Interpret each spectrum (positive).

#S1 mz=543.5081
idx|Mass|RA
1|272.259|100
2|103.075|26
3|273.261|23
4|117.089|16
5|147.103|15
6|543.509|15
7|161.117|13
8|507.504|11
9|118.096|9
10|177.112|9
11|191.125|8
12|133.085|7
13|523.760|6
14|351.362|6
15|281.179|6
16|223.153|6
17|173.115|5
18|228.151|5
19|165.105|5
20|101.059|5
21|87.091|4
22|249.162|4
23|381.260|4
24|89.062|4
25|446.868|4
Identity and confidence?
Ion formula probably C32H67N2O4+. Elutes at 292 s.
Fragment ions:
- 543.509 = precursor
- 351.362 = C24H47O+ (C8H20N2O3 lost)
- 272.259 = C16H34NO2+
- 161.117 = C8H17O3+
- 147.103 = C7H15O3+
- 103.075 = C5H11O2+
- 101.059 = C5H9O2+
- 87.091 = C4H11N2+

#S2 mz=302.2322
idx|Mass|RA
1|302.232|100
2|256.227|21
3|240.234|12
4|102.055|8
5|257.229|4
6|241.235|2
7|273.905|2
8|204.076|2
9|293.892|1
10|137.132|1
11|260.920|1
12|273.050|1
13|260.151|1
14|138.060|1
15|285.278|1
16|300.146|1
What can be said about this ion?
Tentatively 2-[carboxymethyl(dodecyl)amino]acetic acid, CCCCCCCCCCCCN(CC(=O)O)CC(=O)O or a related isomer (C16H31NO4, [M+H]+). A better scan would help confirm this. Elutes at 282 s.
Fragment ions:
- 302.232 = precursor
- 256.227 = C15H30NO2+ (CH2O2 lost)
- 240.234 = C15H30NO+ (CH2O3 lost)
- 137.132 = C10H17+ (C6H15NO4 lost)
- 102.055 = C4H8NO2+
Structure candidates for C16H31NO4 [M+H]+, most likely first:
- 0.58 2-[carboxymethyl(dodecyl)amino]acetic acid, CCCCCCCCCCCCN(CC(=O)O)CC(=O)O
- 0.42 not listed

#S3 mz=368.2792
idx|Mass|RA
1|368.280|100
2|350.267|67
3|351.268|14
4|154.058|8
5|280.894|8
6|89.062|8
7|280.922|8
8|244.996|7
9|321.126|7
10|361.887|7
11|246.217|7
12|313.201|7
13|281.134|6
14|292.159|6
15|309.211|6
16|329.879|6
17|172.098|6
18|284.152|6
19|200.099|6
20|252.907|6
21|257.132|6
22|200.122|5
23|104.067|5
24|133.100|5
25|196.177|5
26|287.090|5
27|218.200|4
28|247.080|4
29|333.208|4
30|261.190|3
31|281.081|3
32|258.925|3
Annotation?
Ion formula probably C21H38NO4+. Elutes at 283 s.

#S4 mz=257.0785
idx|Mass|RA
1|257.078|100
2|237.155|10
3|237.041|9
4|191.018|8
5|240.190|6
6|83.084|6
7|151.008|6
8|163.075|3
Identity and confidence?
Ion formula probably C13H14NaO4+. Another ion of the same compound would help confirm this. Elutes at 288 s.

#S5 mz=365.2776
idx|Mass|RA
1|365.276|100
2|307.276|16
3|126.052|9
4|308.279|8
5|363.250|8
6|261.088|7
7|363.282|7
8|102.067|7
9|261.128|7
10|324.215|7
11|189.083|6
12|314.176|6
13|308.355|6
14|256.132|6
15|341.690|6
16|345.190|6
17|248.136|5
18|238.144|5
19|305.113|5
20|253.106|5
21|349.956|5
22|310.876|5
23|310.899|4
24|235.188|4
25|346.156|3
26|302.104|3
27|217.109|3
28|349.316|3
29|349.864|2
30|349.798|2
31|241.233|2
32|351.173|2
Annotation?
Ion formula probably C19H38N2NaO3+. A better scan would help confirm this. Elutes at 280 s.

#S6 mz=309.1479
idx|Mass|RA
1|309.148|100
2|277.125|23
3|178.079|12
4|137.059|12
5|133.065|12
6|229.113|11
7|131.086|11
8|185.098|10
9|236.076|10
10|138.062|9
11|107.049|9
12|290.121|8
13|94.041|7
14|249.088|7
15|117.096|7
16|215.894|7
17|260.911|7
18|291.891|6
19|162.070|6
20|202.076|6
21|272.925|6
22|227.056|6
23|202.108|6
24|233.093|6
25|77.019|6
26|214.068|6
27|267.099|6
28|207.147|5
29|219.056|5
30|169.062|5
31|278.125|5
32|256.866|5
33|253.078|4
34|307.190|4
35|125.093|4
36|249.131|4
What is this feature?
Ion formula probably C20H21O3+. Elutes at 288 s.

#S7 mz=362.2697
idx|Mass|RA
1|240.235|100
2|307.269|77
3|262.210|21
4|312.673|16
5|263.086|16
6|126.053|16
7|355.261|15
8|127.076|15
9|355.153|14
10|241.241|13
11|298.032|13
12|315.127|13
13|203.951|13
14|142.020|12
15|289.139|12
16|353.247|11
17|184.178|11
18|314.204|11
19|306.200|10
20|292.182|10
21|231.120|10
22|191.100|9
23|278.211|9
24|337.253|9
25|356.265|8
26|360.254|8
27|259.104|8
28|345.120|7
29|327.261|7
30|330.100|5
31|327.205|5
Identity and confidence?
Ion formula probably C22H36NO3+. A better scan would help confirm this. Much of the strong signal is not assigned to this ion. Elutes at 279 s.

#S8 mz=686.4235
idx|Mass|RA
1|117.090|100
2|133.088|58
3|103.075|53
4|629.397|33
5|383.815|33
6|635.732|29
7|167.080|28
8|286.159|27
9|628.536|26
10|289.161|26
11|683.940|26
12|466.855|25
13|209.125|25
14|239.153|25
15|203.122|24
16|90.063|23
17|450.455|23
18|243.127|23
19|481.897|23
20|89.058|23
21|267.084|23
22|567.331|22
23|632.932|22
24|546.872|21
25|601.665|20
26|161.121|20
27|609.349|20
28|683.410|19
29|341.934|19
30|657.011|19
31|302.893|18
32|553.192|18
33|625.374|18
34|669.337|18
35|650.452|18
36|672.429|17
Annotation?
Precursor loses HCl to 650.452. Small ions: 89.058 C4H9O2+. Elutes at 286 s.

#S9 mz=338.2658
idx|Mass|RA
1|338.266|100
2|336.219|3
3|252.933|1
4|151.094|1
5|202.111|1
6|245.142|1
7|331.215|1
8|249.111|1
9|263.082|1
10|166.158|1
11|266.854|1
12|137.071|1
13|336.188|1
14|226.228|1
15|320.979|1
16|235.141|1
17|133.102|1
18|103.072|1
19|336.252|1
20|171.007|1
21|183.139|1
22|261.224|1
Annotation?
Ion formula probably C18H37NNaO3+. Another ion of the same compound would help confirm this. Elutes at 290 s.

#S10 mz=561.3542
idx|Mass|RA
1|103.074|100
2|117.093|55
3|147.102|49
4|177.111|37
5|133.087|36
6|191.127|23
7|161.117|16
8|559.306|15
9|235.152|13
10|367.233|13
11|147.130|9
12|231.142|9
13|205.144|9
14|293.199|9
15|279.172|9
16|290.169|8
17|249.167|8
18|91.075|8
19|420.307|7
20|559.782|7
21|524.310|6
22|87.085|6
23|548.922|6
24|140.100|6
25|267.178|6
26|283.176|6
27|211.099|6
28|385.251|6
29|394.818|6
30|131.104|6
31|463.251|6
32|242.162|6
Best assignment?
Likely formula C25H52O13 ([M+H]+, ion C25H53O13+). A better scan would help confirm this. Elutes at 292 s.
Fragment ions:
- 463.251 = C22H39O10+ (C3H14O3 lost)
- 367.233 = C17H35O8+ (C8H18O5 lost)
- 293.199 = C14H29O6+
- 283.176 = C12H27O7+
- 279.172 = C20H23O+
- 267.178 = C12H27O6+
- 249.167 = C12H25O5+
- 235.152 = C11H23O5+
- 205.144 = C10H21O4+
- 191.127 = C9H19O4+
- 177.111 = C8H17O4+
- 161.117 = C8H17O3+
- 147.102 = C7H15O3+
- 133.087 = C6H13O3+
- 103.074 = C5H11O2+
- 91.075 = C4H11O2+
Structure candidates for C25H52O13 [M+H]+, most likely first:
- 0.35 COCCOCCOCCOCCOCCOCCOCCOCCOCCOCCOCCOCCO
- 0.65 not listed

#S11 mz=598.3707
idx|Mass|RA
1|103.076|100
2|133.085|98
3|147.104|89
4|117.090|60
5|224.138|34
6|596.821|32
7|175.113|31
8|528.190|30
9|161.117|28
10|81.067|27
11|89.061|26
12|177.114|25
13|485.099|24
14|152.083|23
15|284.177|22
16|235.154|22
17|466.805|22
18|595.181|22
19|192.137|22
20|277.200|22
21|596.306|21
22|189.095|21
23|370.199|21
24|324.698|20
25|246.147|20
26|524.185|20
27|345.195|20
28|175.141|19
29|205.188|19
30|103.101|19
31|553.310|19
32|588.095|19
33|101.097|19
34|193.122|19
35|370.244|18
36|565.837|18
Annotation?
Precursor loses C2H7N to 553.310. Small ions: 89.061 C4H9O2+. Elutes at 284 s.

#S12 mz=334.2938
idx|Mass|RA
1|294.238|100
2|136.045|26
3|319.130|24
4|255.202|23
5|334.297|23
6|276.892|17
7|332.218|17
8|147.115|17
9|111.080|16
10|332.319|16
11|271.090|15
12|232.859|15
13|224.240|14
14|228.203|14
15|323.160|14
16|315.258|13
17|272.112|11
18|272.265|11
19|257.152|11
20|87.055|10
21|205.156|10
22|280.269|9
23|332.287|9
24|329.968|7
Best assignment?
Ion formula probably C18H40NO4+. A better scan would help confirm this. Much of the strong signal is not assigned to this ion. Elutes at 291 s.

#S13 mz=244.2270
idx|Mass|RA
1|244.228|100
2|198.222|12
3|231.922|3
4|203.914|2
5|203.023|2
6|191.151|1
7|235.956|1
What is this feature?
Ion formula probably C14H30NO2+. Elutes at 284 s.
Fragment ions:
- 244.228 = precursor
- 198.222 = C13H28N+ (CH2O2 lost)
Structure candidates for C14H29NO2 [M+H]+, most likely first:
- 0.09 3-methyl-2-(7-methyloctylamino)butanoic acid, CC(C)CCCCCCNC(C(=O)O)C(C)C
- 0.04 3-methyl-2-(nonylamino)butanoic acid, CCCCCCCCCNC(C(=O)O)C(C)C
- 0.03 2-Amino-tetradecanoic acid, CCCCCCCCCCCCC(N)C(=O)O
- 0.84 not listed

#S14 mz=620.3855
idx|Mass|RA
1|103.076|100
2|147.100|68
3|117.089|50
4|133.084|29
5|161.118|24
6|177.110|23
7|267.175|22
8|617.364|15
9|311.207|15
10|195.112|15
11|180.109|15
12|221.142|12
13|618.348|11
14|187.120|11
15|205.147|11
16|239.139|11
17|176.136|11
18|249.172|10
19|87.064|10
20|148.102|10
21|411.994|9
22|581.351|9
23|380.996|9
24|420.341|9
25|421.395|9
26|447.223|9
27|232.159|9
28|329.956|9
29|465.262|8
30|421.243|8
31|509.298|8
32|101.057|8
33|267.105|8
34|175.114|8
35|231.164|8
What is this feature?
Ion formula probably C27H58NO14+. Elutes at 283 s.
Fragment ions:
- 509.298 = C24H45O11+ (C3H13NO3 lost)
- 311.207 = C14H31O7+
- 267.175 = C19H23O+
- 249.172 = C12H25O5+
- 161.118 = C8H17O3+
- 147.100 = C7H15O3+
- 117.089 = C6H13O2+
- 103.076 = C5H11O2+
Structure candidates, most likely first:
- 0.10 COCCOCCOCCOCCOCCOCCOCCOCCOCCOCCOCCOCCOCCON as [M+H]+
- 0.03 COCCOCCOCCOCCOCCOCCOCCOCCOCCOCCOCCOCCOC(C)=O as [M+NH4]+
- 0.87 not listed

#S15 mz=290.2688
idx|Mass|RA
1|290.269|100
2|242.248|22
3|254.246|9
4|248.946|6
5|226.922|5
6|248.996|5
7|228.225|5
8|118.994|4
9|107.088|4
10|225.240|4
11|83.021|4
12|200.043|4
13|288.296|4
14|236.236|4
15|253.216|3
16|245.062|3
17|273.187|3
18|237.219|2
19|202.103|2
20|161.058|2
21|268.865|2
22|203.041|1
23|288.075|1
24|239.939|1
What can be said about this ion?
The ion is C16H36NO3+. A better scan would help confirm this. Elutes at 284 s.

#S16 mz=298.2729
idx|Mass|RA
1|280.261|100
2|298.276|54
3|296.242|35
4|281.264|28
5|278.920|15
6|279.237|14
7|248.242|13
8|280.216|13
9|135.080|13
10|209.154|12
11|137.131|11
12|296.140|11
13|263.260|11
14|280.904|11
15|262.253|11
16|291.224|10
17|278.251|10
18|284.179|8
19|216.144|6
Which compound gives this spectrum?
Ion formula probably C18H36NO2+. Elutes at 291 s.

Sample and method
Organism: Homo sapiens
Mass spectrometer: maXis
Study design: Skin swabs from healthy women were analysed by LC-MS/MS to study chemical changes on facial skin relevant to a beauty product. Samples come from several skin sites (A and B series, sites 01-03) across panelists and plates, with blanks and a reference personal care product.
Extract: ethanol-water 1:1
Method: C18 reverse phase, ESI positive, maXis
Clinical group: healthy
Material: facial skin swab
Dataset: Shiseido skin samples
Accession: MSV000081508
